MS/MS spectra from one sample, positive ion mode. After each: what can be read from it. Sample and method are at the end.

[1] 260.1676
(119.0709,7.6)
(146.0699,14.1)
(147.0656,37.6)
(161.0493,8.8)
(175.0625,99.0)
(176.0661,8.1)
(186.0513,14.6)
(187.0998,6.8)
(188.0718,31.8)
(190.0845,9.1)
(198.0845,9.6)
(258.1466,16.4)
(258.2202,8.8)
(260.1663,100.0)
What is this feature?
[M+H]+ of C16H21NO2; best candidate, uncertain: 2-heptyl-3-hydroxy-4(1H)-Quinolone, CCCCCCCc1nc2ccccc2c(O)c1O. Eluted at 322 s.
Candidates for C16H21NO2 [M+H]+, with the chance of each: 2-heptyl-3-hydroxy-4(1H)-Quinolone, CCCCCCCc1nc2ccccc2c(O)c1O 0.67 | none of these 0.33
Fragment ions: m/z 260.1663 C16H22NO2+ (precursor) | m/z 190.0845 C11H12NO2+ (loss of C5H10) | m/z 188.0718 C11H10NO2+ (loss of C5H12)

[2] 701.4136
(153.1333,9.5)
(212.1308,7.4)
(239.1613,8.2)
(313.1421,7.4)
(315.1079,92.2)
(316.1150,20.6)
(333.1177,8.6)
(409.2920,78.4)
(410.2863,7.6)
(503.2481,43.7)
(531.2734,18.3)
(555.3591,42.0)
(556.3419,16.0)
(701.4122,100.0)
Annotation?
[M+Na]+ of C34H62O13; a weak lead is CCCCCCCCCC(CC(=O)O)OC(=O)CC(CCCCCCC)OC1OC(C)C(O)C(O)C1OC1OC(C)C(O)C(O)C1O or something close to it. Eluted at 324 s.
Candidates for C34H62O13 [M+Na]+, with the chance of each: CCCCCCCCCC(CC(=O)O)OC(=O)CC(CCCCCCC)OC1OC(C)C(O)C(O)C1OC1OC(C)C(O)C(O)C1O 0.38 | none of these 0.62
Fragment ions: m/z 701.4122 C34H62NaO13+ (precursor) | m/z 531.2734 C24H44NaO11+ (loss of C10H18O2)

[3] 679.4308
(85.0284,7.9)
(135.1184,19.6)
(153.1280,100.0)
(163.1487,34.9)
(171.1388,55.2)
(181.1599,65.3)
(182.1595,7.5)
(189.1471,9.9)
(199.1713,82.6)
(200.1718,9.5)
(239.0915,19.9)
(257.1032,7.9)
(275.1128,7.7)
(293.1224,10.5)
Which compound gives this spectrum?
[M+H]+ of C34H62O13; a weak lead is CCCCCCCCCC(CC(=O)OC(CCCCCCC)CC(=O)O)OC1OC(C)C(O)C(O)C1OC1OC(C)C(O)C(O)C1O or something close to it. Eluted at 324 s.
Candidates for C34H62O13 [M+H]+, with the chance of each: CCCCCCCCCC(CC(=O)OC(CCCCCCC)CC(=O)O)OC1OC(C)C(O)C(O)C1OC1OC(C)C(O)C(O)C1O 0.18 | CCCCCCCCCC(CC(=O)O)OC(=O)CC(CCCCCCC)OC1OC(C)C(O)C(O)C1OC1OC(C)C(O)C(O)C1O 0.14 | none of these 0.68
Fragment ions: m/z 293.1224 C12H21O8+ | m/z 275.1128 C12H19O7+ | m/z 257.1032 C12H17O6+ | m/z 239.0915 C12H15O5+ | m/z 199.1713 C12H23O2+ | m/z 189.1471 C10H21O3+ | m/z 181.1599 C12H21O+ | m/z 171.1388 C10H19O2+ | m/z 163.1487 C12H19+ | m/z 153.1280 C10H17O+ | m/z 135.1184 C10H15+ | m/z 85.0284 C4H5O2+

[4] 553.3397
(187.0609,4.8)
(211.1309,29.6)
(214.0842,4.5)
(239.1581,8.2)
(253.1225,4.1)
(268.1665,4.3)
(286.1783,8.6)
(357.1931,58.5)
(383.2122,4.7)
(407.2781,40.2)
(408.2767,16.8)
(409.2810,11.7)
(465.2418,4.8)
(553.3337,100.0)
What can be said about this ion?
Ion C28H50NaO9+, likely [M+Na]+ of C28H50O9; structure open. A better scan would help confirm this. Eluted at 336 s.
Candidates for C28H50O9 [M+Na]+, with the chance of each: CCCCCCC=CCC(CC(=O)OC(CCCCCCC)CC(=O)O)OC1OC(C)C(O)C(O)C1O 0.16 | CCCCCCCC=CC(CC(=O)O)OC(=O)CC(CCCCCCC)OC1OC(C)C(O)C(O)C1O (in silico) 0.05 | none of these 0.79
Fragment ions: m/z 553.3337 C28H50NaO9+ (precursor) | m/z 465.2418 C23H38NaO8+ (loss of C5H12O) | m/z 357.1931 C18H29O7+ (loss of C10H21NaO2) | m/z 187.0609 C8H11O5+

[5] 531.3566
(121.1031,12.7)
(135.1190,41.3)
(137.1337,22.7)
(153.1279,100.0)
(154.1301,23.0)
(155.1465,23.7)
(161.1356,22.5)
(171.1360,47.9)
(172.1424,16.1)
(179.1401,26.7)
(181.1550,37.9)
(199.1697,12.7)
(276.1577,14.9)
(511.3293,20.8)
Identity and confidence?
Best ion formula, uncertain: C28H51O9+. Eluted at 337 s.

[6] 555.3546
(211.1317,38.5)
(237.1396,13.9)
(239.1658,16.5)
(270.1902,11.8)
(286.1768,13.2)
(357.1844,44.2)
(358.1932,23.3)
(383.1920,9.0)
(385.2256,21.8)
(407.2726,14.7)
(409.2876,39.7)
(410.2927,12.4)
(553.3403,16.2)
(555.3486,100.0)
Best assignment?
Ion C28H52NaO9+, likely [M+Na]+ of C28H52O9; structure open. A better scan would help confirm this. Eluted at 339 s.
Candidates for C28H52O9 [M+Na]+, with the chance of each: CCCCCCCCCC(CC(=O)O)OC(=O)CC(CCCCCCC)OC1OC(C)C(O)C(O)C1O 0.30 | CCCCCCCCCC(CC(=O)OC(CCCCCCC)CC(=O)O)OC1OC(C)C(O)C(O)C1O 0.10 | none of these 0.60
Fragment ions: m/z 555.3486 C28H52NaO9+ (precursor) | m/z 409.2876 C22H42NaO5+ (loss of C6H10O4) | m/z 407.2726 C22H40NaO5+ (loss of C6H12O4) | m/z 385.2256 C20H33O7+ (loss of C8H19NaO2) | m/z 357.1844 C16H30NaO7+ (loss of C12H22O2) | m/z 239.1658 C14H23O3+

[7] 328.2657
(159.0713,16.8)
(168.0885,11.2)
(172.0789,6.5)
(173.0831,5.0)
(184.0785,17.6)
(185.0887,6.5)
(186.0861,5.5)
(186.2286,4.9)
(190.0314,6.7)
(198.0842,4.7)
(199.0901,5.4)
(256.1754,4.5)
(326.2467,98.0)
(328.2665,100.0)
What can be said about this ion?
Best ion formula, uncertain: C22H34NO+. A better scan would help confirm this. Eluted at 339 s.

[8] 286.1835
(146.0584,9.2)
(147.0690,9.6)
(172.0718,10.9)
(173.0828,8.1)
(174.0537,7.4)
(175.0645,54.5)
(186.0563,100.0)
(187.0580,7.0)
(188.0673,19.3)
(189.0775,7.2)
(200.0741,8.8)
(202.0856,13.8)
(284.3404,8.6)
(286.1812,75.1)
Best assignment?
Ion C18H24NO2+, likely [M+H]+ of C18H23NO2; structure open. A better scan would help confirm this. Eluted at 347 s.
Candidates for C18H23NO2 [M+H]+, with the chance of each: 1-hydroxy-2-(non-1-en-1-yl)quinolin-4-one, CCCCCCCC=Cc1cc(=O)c2ccccc2n1O 0.27 | CCCCCCCC=Cc1[nH]c2ccccc2c(=O)c1O (in silico) 0.05 | none of these 0.68
Fragment ions: m/z 286.1812 C18H24NO2+ (precursor) | m/z 202.0856 C12H12NO2+ (loss of C6H12) | m/z 186.0563 C11H8NO2+ (loss of C7H16) | m/z 174.0537 C10H8NO2+ (loss of C8H16) | m/z 146.0584 C9H8NO+ (loss of C9H16O)

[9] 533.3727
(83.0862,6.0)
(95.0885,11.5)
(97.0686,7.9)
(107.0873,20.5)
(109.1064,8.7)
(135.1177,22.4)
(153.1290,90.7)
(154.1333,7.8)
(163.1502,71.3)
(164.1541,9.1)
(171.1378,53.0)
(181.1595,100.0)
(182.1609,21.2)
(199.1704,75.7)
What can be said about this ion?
[M+H]+ of C28H52O9; a weak lead is CCCCCCCCCC(CC(=O)OC(CCCCCCC)CC(=O)O)OC1OC(C)C(O)C(O)C1O or something close to it. Eluted at 347 s.
Candidates for C28H52O9 [M+H]+, with the chance of each: CCCCCCCCCC(CC(=O)OC(CCCCCCC)CC(=O)O)OC1OC(C)C(O)C(O)C1O 0.26 | CCCCCCCCCC(CC(=O)O)OC(=O)CC(CCCCCCC)OC1OC(C)C(O)C(O)C1O 0.18 | none of these 0.56
Fragment ions: m/z 199.1704 C12H23O2+ | m/z 181.1595 C12H21O+ | m/z 171.1378 C10H19O2+ | m/z 153.1290 C10H17O+ | m/z 135.1177 C10H15+ | m/z 107.0873 C8H11+ | m/z 83.0862 C6H11+

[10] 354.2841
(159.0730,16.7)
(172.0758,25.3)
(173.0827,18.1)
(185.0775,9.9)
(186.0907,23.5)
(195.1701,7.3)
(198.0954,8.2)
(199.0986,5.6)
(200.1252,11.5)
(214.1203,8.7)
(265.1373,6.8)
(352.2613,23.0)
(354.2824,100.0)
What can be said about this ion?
Best ion formula, uncertain: C24H36NO+. Eluted at 350 s.

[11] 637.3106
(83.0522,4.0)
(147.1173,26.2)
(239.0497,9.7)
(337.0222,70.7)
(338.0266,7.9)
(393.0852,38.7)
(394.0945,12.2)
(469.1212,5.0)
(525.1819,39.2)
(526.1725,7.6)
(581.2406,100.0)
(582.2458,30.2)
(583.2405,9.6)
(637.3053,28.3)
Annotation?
Best ion formula, uncertain: C33H51O8P2+. Eluted at 374 s.
Candidates for C33H50O8P2 [M+H]+, with the chance of each: CC(C)(C)c1ccc(OP2(=O)OCC3(CO2)COP(=O)(Oc2ccc(C(C)(C)C)cc2C(C)(C)C)OC3)c(C(C)(C)C)c1 0.47 | none of these 0.53
Fragment ions: m/z 637.3053 C33H51O8P2+ (precursor) | m/z 581.2406 C29H43O8P2+ (loss of C4H8) | m/z 525.1819 C25H35O8P2+ (loss of C8H16) | m/z 469.1212 C21H27O8P2+ (loss of C12H24) | m/z 393.0852 C15H23O8P2+ | m/z 147.1173 C11H15+

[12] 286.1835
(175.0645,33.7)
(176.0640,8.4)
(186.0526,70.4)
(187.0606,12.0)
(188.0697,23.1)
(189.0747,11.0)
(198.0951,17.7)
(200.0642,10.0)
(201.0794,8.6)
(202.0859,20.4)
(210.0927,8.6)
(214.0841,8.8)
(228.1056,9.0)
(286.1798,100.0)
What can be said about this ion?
Best ion formula, uncertain: C18H24NO2+. A better scan would help confirm this. Eluted at 376 s.

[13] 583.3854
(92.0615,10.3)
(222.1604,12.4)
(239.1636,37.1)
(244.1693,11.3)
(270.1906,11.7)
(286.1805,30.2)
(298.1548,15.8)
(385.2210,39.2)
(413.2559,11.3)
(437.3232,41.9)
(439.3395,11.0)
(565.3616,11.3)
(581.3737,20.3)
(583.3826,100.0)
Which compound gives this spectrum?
Ion C30H56NaO9+, likely [M+Na]+ of C30H56O9; structure open. Likely class: Fatty Acyls. A better scan would help confirm this. Eluted at 380 s.
Candidates for C30H56O9 [M+Na]+, with the chance of each: CCCCCCCCCC(CC(=O)O)OC(=O)CC(CCCCCCCCC)OC1OC(C)C(O)C(O)C1O 0.45 | none of these 0.55
Fragment ions: m/z 583.3826 C30H56NaO9+ (precursor) | m/z 437.3232 C24H46NaO5+ (loss of C6H10O4) | m/z 413.2559 C22H37O7+ (loss of C8H19NaO2)

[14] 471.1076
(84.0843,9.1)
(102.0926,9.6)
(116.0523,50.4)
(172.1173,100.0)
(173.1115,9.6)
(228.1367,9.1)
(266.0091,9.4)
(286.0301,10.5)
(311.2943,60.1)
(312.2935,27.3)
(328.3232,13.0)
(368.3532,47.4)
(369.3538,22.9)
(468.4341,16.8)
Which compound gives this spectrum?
The ion is C26H16N4NaO4+. This ion alone may not settle the call. Some main peaks are unassigned, so the spectrum may be mixed. Eluted at 405 s.

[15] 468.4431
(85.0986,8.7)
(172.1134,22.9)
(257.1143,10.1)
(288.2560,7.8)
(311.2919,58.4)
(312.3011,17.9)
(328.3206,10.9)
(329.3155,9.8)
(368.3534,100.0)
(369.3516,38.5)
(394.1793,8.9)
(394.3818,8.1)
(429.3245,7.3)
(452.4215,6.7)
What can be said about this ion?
[M+H]+ of C29H57NO3; a weak lead is CCCCCCCCCCCCCCCCCC(=O)OCCN1C(C)(C)CC(O)CC1(C)C or something close to it. Eluted at 412 s.
Candidates for C29H57NO3 [M+H]+, with the chance of each: CCCCCCCCCCCCCCCCCC(=O)OCCN1C(C)(C)CC(O)CC1(C)C 0.60 | none of these 0.40
Fragment ions: m/z 369.3516 C27H45+ (loss of C2H13NO3) | m/z 368.3534 C23H46NO2+ (loss of C6H12O) | m/z 328.3206 C20H42NO2+ (loss of C9H16O) | m/z 311.2919 C20H39O2+ (loss of C9H19NO) | m/z 288.2560 C16H34NO3+ (loss of C13H24)

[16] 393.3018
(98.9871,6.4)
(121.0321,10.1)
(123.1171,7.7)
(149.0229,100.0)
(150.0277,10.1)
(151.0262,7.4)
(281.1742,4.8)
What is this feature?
Ion C22H42NaO4+, likely [M+Na]+ of C22H42O4; structure open. Eluted at 417 s.

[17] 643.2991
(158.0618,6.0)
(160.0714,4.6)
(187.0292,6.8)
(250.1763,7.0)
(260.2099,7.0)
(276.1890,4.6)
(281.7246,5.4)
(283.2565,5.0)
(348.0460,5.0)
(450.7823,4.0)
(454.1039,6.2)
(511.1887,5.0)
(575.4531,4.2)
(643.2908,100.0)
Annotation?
Ion C33H50NaO7P2+, likely [M+Na]+ of C33H50O7P2; structure open. This ion alone may not settle the call. Eluted at 418 s.

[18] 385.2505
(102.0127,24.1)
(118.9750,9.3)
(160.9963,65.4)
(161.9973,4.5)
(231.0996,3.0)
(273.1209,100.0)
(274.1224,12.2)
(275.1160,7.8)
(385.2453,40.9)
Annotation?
Ion C19H37N4S2+, likely [M+H]+ of C19H36N4S2; structure open. Eluted at 428 s.
Candidates for C19H36N4S2 [M+H]+, with the chance of each: 6-(dioctylamino)-1H-1,3,5-triazine-2,4-dithione, CCCCCCCCN(CCCCCCCC)c1nc(=S)[nH]c(=S)[nH]1 0.10 | 6-[bis(2-ethylhexyl)amino]-1H-1,3,5-triazine-2,4-dithione, CCCCC(CC)CN(CC(CC)CCCC)c1nc(=S)[nH]c(=S)[nH]1 0.06 | none of these 0.84
Fragment ions: m/z 385.2453 C19H37N4S2+ (precursor) | m/z 273.1209 C11H21N4S2+ (loss of C8H16) | m/z 118.9750 C2H3N2S2+

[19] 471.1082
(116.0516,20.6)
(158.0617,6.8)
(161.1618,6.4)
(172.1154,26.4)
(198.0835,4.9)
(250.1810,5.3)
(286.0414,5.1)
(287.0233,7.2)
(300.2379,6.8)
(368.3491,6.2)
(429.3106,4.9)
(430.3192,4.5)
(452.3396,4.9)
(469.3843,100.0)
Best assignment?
The ion is C26H16N4NaO4+. This ion alone may not settle the call. Some main peaks are unassigned, so the spectrum may be mixed. Eluted at 428 s.

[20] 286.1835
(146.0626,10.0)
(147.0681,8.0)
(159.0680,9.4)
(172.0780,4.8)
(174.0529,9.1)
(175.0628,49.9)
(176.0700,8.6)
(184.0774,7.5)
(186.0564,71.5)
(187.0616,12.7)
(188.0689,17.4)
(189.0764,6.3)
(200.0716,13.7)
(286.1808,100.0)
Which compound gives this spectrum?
Probably not a sample metabolite as such: calcium adduct ion, CaC15H29NNa+. Eluted at 430 s.

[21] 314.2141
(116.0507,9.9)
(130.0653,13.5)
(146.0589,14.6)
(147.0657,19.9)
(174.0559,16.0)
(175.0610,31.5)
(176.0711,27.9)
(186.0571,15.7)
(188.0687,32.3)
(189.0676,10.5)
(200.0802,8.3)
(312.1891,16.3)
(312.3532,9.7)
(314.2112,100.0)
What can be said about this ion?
Ion C20H28NO2+, likely [M+H]+ of C20H27NO2; structure open. Eluted at 431 s.
Candidates for C20H27NO2 [M+H]+, with the chance of each: CCCCCCCCC=CCc1[nH]c2ccccc2c(=O)c1O (in silico) 0.15 | 1-hydroxy-2-[(Z)-undec-4-enyl]quinolin-4-one, CCCCCCC=CCCCc1cc(=O)c2ccccc2n1O 0.04 | none of these 0.81
Fragment ions: m/z 314.2112 C20H28NO2+ (precursor) | m/z 188.0687 C11H10NO2+ (loss of C9H18) | m/z 186.0571 C11H8NO2+ (loss of C9H20) | m/z 176.0711 C10H10NO2+ (loss of C10H18) | m/z 174.0559 C10H8NO2+ (loss of C10H20) | m/z 146.0589 C9H8NO+ (loss of C11H20O) | m/z 130.0653 C9H8N+ (loss of C11H20O2) | m/z 116.0507 C8H6N+ (loss of C12H22O2)

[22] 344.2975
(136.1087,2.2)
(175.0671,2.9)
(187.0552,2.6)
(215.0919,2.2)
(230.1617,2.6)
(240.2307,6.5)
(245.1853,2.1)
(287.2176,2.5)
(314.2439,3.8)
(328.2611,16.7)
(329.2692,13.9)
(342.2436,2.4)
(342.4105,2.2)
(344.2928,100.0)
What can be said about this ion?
Best ion formula, uncertain: C23H38NO+. A better scan would help confirm this. Eluted at 436 s.

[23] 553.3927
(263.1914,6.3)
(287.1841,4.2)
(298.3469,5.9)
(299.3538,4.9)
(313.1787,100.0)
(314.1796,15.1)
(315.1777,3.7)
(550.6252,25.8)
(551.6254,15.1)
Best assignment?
Best ion formula, uncertain: C30H58NaO5S+. A better scan would help confirm this. Eluted at 455 s.
Candidates for C30H58O5S [M+Na]+, with the chance of each: Didodecyl 3,3'-sulphinylbispropionate, CCCCCCCCCCCCOC(=O)CC[S+]([O-])CCC(=O)OCCCCCCCCCCCC 0.24 | none of these 0.76
Fragment ions: m/z 313.1787 C15H30NaO3S+

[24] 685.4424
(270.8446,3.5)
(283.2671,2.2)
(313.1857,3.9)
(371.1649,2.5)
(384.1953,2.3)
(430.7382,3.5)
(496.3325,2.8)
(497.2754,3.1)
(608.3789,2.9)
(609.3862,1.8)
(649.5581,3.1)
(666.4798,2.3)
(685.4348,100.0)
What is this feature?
The ion is C42H63NaO4P+. This ion alone may not settle the call. Eluted at 517 s.

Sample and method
Source: Pseudomonas aeruginosa
Instrument: microTOF LC
Study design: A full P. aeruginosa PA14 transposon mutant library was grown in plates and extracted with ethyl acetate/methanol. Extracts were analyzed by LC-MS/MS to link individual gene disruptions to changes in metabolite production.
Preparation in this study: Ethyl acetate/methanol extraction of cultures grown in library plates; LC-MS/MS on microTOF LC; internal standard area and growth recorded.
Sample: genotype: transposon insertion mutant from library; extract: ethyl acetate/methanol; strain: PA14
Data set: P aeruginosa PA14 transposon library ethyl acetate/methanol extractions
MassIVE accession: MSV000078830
